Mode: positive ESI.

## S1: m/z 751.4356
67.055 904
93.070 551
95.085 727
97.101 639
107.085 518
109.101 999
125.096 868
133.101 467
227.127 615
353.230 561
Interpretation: Low-mass fragments fit 133.101 C10H13+, 109.101 C8H13+, 107.085 C8H11+, 97.101 C7H13+, 95.085 C7H11+, 93.070 C7H9+, 67.055 C5H7+. Formula candidates: C42H64NaO10+ 0.09. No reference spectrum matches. RT 309 s.

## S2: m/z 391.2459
57.070 17 C4H9+
71.086 35 C5H11+
81.070 18 C6H9+
93.070 14 C7H9+
95.085 23 C7H11+
107.086 17 C8H11+
109.101 24 C8H13+
149.023 117 C8H5O3+
349.169 14
391.246 999 C21H36NaO5+ (precursor)
Interpretation: C21H36NaO5+; most likely C21H36O5 as [M+Na]+. No structure assigned. This scan alone may not settle the call. RT 304 s.

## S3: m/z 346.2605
67.055 330 C5H7+
69.070 999 C5H9+
81.070 529 C6H9+
83.086 499 C6H11+
95.086 532 C7H11+
105.070 274 C8H9+
107.085 236 C8H11+
109.101 306 C8H13+
123.080 335 C8H11O+
269.189 404
Interpretation: Best ion formula, uncertain: C18H36NO5+. Another ion of the same compound would help confirm this. RT 305 s.

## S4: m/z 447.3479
67.055 654 C5H7+
71.086 905 C5H11+
81.070 852 C6H9+
93.070 662 C7H9+
95.086 985 C7H11+
99.080 873 C6H11O+
109.101 999 C8H13+
121.101 553 C9H13+
187.112 622 C13H15O+
277.216 785 C18H29O2+
Interpretation: Best ion formula, uncertain: C28H47O4+. Another ion of the same compound would help confirm this. RT 305 s.

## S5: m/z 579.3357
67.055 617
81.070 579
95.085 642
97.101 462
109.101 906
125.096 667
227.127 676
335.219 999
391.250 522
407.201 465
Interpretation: Low-mass fragments fit 109.101 C8H13+, 97.101 C7H13+, 95.085 C7H11+, 81.070 C6H9+, 67.055 C5H7+. No formula scored well. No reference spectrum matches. RT 308 s.

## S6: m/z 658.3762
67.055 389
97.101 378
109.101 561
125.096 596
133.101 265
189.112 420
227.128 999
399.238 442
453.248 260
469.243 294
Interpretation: Low-mass fragments fit 133.101 C10H13+, 109.101 C8H13+, 97.101 C7H13+, 67.055 C5H7+. Formula candidates: C33H56NO12+ 0.10. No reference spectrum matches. RT 305 s.

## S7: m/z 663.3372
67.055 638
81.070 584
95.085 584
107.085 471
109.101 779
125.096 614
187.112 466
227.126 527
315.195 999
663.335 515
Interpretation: Low-mass fragments fit 109.101 C8H13+, 107.085 C8H11+, 95.085 C7H11+, 81.070 C6H9+, 67.055 C5H7+. No formula scored well. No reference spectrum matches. RT 305 s.

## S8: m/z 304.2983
58.066 168 C3H8N+
81.070 92 C6H9+
85.065 89
91.054 515 C7H7+
95.085 94 C7H11+
109.101 121 C8H13+
125.096 244
212.237 280 C14H30N+ loss of C7H8
271.205 111
304.299 999 C21H38N+ (precursor)
Interpretation: Best ion formula, uncertain: C21H38N+. RT 309 s.

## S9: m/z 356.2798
67.055 218 C5H7+
69.070 242 C5H9+
81.070 308 C6H9+
95.085 204 C7H11+
121.101 209 C9H13+
135.117 217 C10H15+
142.159 172
187.112 999 C13H15O+
315.195 842
316.199 221
Interpretation: C20H38NO4+; most likely C20H34O4 as [M+NH4]+. No structure assigned. Class: Prenol lipids. This scan alone may not settle the call. RT 304 s.

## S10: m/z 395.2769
67.055 66 C5H7+
71.086 100 C5H11+
81.070 87 C6H9+
93.070 63 C7H9+
95.085 89 C7H11+
99.080 76 C6H11O+
109.101 70 C8H13+
271.205 60
355.188 343
395.278 999 C23H39O5+ (precursor)
Interpretation: Best ion formula, uncertain: C23H39O5+. RT 308 s.

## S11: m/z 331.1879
67.055 150 C5H7+
81.070 251 C6H9+
93.070 163 C7H9+
95.085 295 C7H11+
109.101 148 C8H13+
121.101 165 C9H13+
277.216 292
295.226 586
296.229 157
331.188 999 C18H28NaO4+ (precursor)
Interpretation: C18H28NaO4+; most likely C18H28O4 as [M+Na]+. No structure assigned. RT 303 s.

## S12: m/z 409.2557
95.085 76 C7H11+
96.018 109
97.026 87 C3H6NaO2+
156.039 162
169.047 145 C6H10NaO4+
269.136 87 C12H22NaO5+
321.167 999 C16H26NaO5+ loss of C5H12O
322.171 197
391.245 86 C21H36NaO5+ loss of H2O
409.257 364 C21H38NaO6+ (precursor)
Interpretation: Best ion formula, uncertain: C21H38NaO6+. Another ion of the same compound would help confirm this. RT 304 s.

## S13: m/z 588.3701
67.055 814 C5H7+
81.070 693 C6H9+
93.070 604 C7H9+
95.086 776 C7H11+
97.101 587 C7H13+
107.086 553 C8H11+
109.101 999 C8H13+
125.096 827 C8H13O+
189.112 577 C9H17O4+
227.127 856 C12H19O4+
Interpretation: C30H54NO10+; most likely C30H50O10 as [M+NH4]+. No structure assigned. This scan alone may not settle the call. RT 306 s.

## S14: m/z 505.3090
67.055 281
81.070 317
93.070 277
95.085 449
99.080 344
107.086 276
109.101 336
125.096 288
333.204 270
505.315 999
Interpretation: Low-mass fragments fit 109.101 C8H13+, 107.086 C8H11+, 95.085 C7H11+, 93.070 C7H9+, 81.070 C6H9+, 67.055 C5H7+. Formula candidates: C28H45N2O4S+ 0.29. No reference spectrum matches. RT 307 s.

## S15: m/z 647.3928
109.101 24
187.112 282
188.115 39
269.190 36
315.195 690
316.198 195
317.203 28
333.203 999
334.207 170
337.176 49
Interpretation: Best ion formula, uncertain: C40H55O7+. Another ion of the same compound would help confirm this. RT 305 s.

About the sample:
Source: Mus musculus
Mass spectrometer: Q Exactive
Preparation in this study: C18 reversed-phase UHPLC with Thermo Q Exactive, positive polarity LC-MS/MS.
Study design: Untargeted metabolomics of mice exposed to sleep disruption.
Strain: C57BL/6N
Method: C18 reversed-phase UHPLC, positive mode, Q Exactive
Treatment: sleep disruption (group not specified)
Project: ONR MouseStudy
